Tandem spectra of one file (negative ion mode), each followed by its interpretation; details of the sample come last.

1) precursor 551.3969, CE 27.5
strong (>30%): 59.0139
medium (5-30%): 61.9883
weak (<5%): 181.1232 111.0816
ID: Low-mass fragments fit 59.0139 C2H3O2-. Tentative formulas, best first: C33H51N4O3- (95% of fragment height).

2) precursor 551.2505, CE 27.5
strong (>30%): 145.0296 [C9H5O2-] 551.2506 [C28H39O11- precursor]
medium (5-30%): 117.0347 [C8H5O-] 163.0401 [C9H7O3-] 119.0503 [C8H7O-] 205.0508 [C11H9O4-] 161.0607 [C10H9O2-] 265.0718 [C13H13O6-] 149.0973 [C10H13O-] 59.0138 [C2H3O2-]
weak (<5%): 133.0658 [C9H9O-] 167.1078 [C10H15O2-] 71.0136 177.0559 235.0609 265.1443
ID: Best ion formula, uncertain: C28H39O11-.

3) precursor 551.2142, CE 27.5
strong (>30%): 311.0932 [C18H15O5-] 341.1398 [C20H21O5-] 326.1167 [C19H18O5-•] 283.0979 [C17H15O4-] 59.0139 [C2H3O2-] 89.0244 [C3H5O3-]
medium (5-30%): 71.0138 [C3H3O2-] 255.1025 [C16H15O3-] 149.0456 [C5H9O5-] 325.1083 [C19H17O5-] 298.1208 296.1059
weak (<5%): 131.0351 [C5H7O4-] 239.1077 295.0977 326.0779 269.1198 310.1207 270.1277 294.0895 297.1152
ID: Ion C27H35O12-, likely [M-H]- of C27H36O12; structure open.

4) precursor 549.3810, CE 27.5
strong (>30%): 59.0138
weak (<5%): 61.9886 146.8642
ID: Low-mass fragments fit 59.0138 C2H3O2-. Tentative formulas, best first: C33H49N4O3- (74% of fragment height).

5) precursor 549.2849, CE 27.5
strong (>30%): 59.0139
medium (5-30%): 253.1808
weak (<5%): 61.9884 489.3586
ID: Low-mass fragments fit 59.0139 C2H3O2-. Tentative formulas, best first: C27H42N4O6P- (92% of fragment height).

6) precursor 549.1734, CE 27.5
strong (>30%): 549.1733 [C25H29N2O12- precursor]
medium (5-30%): 297.1248 [C17H17N2O3-] 325.1198 [C18H17N2O4-] 355.1307 [C19H19N2O5- (loss of C6H10O7)] 431.1470 [C21H23N2O8- (loss of C4H6O4)] 353.1149 [C19H17N2O5- (loss of C6H12O7)] 253.1348 [C16H17N2O-] 204.0668 [C11H10NO3-] 71.0137 [C3H3O2-] 295.1097 [C17H15N2O3-] 339.1327 [C16H21NO7-•] 122.0616 [C7H8NO-] 172.0406 [C10H6NO2-] 59.0139 [C2H3O2-]
weak (<5%): 399.1195 [C20H19N2O7- (loss of C5H10O5)] 146.0612 [C9H8NO-] 281.0934 [C16H13N2O3-] 309.1247 [C18H17N2O3-] 99.0088 [C4H3O3-] 267.0776 [C15H11N2O3-] 323.1033 [C18H15N2O4-] 174.0557 [C10H8NO2-]
ID: Ion C25H29N2O12-, likely [M-H]- of C25H30N2O12; structure open.

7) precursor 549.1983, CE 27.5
strong (>30%): 191.0563 [C7H11O6-]
medium (5-30%): 93.0346 [C6H5O-] 337.0936 [C16H17O8-] 119.0503 [C8H7O-] 163.0402 [C9H7O3-] 96.9600 173.0456 [C7H9O5-] 87.0088 [C3H3O3-] 85.0295 [C4H5O2-]
weak (<5%): 111.0453 [C6H7O2-] 67.0189 [C4H3O-] 59.0139 71.0138
ID: Best ion formula, uncertain: C27H33O12-.

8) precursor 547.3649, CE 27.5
strong (>30%): 59.0139 [C2H3O2-]
weak (<5%): 83.0504
ID: Best ion formula, uncertain: C32H51O7-.

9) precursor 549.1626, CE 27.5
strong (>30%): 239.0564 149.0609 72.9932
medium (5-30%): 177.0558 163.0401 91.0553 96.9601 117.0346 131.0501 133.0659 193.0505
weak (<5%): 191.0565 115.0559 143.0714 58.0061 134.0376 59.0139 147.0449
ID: Tentative formulas, best first: C26H29O13- (96% of fragment height); C27H33O8S2- (100% of fragment height). The first would be C26H30O13 as [M-H]-. Under C26H29O13-: fragment formulas: 239.0564 C11H11O6-, 193.0505 C10H9O4-, 191.0565 C7H11O6-, 177.0558 C10H9O3-, 163.0401 C9H7O3-, 149.0609 C9H9O2-, 143.0714 C7H11O3-, 133.0659 C9H9O-, 131.0501 C9H7O-, 117.0346 C8H5O-, 115.0559 C9H7-, 91.0553 C7H7-, 72.9932 C2HO3-.

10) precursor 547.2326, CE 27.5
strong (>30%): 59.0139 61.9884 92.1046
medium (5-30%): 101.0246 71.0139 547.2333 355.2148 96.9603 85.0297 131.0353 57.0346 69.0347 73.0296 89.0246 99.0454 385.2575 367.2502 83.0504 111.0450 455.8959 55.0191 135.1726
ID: Low-mass fragments fit 131.0353 C5H7O4-, 111.0450 C6H7O2-, 101.0246 C4H5O3-, 99.0454 C5H7O2-, 89.0246 C3H5O3-, 85.0297 C4H5O2-, 83.0504 C5H7O-, 73.0296 C3H5O2-, 71.0139 C3H3O2-, 69.0347 C4H5O-, 59.0139 C2H3O2-, 57.0346 C3H5O-, 55.0191 C3H3O-.

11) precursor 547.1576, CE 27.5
strong (>30%): 175.0248 [C6H7O6-] 115.0037 [C4H3O4-] 87.0087 [C3H3O3-]
medium (5-30%): 71.0138 [C3H3O2-] 139.0038 157.0143 [C6H5O5-] 59.0139 [C2H3O2-] 295.1093 [C17H15N2O3-] 485.1564 [C24H25N2O9- (loss of CH2O3)] 111.0089 [C5H3O3-] 371.1257 [C19H19N2O6- (loss of C6H8O6)] 467.1443 327.1360 [C18H19N2O4-] 429.1310 [C21H21N2O8- (loss of C4H6O4)] 83.0140 [C4H3O2-]
weak (<5%): 339.0991 [C18H15N2O5-] 85.0296 [C4H5O2-] 280.0850 547.1613 [C25H27N2O12- precursor] 72.9932
ID: Best ion formula, uncertain: C25H27N2O12-.

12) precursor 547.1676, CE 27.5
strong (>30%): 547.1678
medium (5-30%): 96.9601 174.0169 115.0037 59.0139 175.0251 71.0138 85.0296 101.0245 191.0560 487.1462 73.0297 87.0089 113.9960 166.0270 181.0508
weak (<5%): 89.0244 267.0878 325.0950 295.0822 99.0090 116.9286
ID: Precursor loses C2H4O2 to 487.1462. Low-mass fragments fit 115.0037 C4H3O4-, 101.0245 C4H5O3-, 99.0090 C4H3O3-, 89.0244 C3H5O3-, 87.0089 C3H3O3-, 85.0296 C4H5O2-, 73.0297 C3H5O2-, 71.0138 C3H3O2-, 59.0139 C2H3O2-.

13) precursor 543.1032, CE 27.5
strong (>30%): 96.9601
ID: Tentative formulas, best first: C23H28ClN2O7S2- (100% of fragment height).

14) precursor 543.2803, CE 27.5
strong (>30%): 59.0139 [C2H3O2-] 141.0171
weak (<5%): 423.2248 61.9885
ID: Best ion formula, uncertain: C27H43O11-.

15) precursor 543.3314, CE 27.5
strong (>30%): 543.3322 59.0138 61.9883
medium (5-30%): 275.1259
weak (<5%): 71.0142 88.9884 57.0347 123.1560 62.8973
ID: Low-mass fragments fit 71.0142 C3H3O2-, 59.0138 C2H3O2-, 57.0347 C3H5O-.

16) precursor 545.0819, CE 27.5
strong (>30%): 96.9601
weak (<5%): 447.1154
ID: Likely inorganic or metal-containing ion.

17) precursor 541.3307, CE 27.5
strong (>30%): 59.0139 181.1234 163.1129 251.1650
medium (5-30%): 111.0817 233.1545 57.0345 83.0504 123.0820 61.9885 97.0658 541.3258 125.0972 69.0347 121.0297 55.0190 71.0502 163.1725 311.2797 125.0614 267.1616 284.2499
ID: Low-mass fragments fit 163.1129 C11H15O-, 125.0972 C8H13O-, 125.0614 C7H9O2-, 123.0820 C8H11O-, 111.0817 C7H11O-, 97.0658 C6H9O-, 83.0504 C5H7O-, 71.0502 C4H7O-, 69.0347 C4H5O-, 59.0139 C2H3O2-, 57.0345 C3H5O-, 55.0190 C3H3O-. Tentative formulas, best first: C36H45O4- (87% of fragment height).

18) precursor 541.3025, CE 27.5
strong (>30%): 59.0138 [C2H3O2-] 319.2282 [C20H31O3-]
medium (5-30%): 151.1129 [C10H15O-] 61.9883 99.0451 [C5H7O2-]
weak (<5%): 343.2281 85.0296 71.0138 83.0502 123.0817 113.0246 167.1074
ID: Ion C28H45O10-, likely [M+CH3COO]- of C26H42O8; structure open.

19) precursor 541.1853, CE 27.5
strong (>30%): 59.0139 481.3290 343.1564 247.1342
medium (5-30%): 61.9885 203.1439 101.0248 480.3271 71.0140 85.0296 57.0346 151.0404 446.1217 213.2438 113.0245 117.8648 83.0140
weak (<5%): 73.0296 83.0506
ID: Low-mass fragments fit 113.0245 C5H5O3-, 101.0248 C4H5O3-, 85.0296 C4H5O2-, 83.0140 C4H3O2-, 71.0140 C3H3O2-, 59.0139 C2H3O2-, 57.0346 C3H5O-.

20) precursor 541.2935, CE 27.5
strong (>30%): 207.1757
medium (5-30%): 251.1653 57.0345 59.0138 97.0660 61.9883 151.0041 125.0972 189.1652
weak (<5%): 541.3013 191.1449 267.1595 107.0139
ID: Low-mass fragments fit 125.0972 C8H13O-, 97.0660 C6H9O-, 59.0138 C2H3O2-, 57.0345 C3H5O-. Tentative formulas, best first: C27H45N2O7S- (92% of fragment height).

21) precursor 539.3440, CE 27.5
strong (>30%): 59.0139 [C2H3O2-] 479.3231 [C24H47O9- (loss of C2H4O2)] 71.0138 [C3H3O2-]
medium (5-30%): 101.0244 [C4H5O3-] 89.0244 [C3H5O3-] 113.0245 [C5H5O3-] 85.0295 [C4H5O2-] 161.0458 [C6H9O5-] 73.0295 [C3H5O2-] 317.2701 [C18H37O4-] 269.1749 83.0140 [C4H3O2-] 57.0347 [C3H5O-] 119.0351 [C4H7O4-] 99.0089 [C4H3O3-]
weak (<5%): 267.1601 [C15H23O4-] 55.0189 [C3H3O-] 268.1641 61.9884 95.0140
ID: Best ion formula, uncertain: C26H51O11-.

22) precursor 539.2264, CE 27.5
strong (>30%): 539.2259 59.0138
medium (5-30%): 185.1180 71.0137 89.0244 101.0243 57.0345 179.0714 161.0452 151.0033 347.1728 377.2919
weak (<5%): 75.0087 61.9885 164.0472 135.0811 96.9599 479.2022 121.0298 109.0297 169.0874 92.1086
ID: Low-mass fragments fit 169.0874 C9H13O3-, 109.0297 C6H5O2-, 101.0243 C4H5O3-, 89.0244 C3H5O3-, 75.0087 C2H3O3-, 71.0137 C3H3O2-, 59.0138 C2H3O2-, 57.0345 C3H5O-. Possible markers: 89.0244 (lactate). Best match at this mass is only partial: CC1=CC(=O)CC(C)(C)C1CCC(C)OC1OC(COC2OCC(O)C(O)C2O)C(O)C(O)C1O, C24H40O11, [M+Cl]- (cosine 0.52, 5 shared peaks).

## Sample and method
Species named by the depositors: Illicium henryi
MS platform: Q Exactive
Title: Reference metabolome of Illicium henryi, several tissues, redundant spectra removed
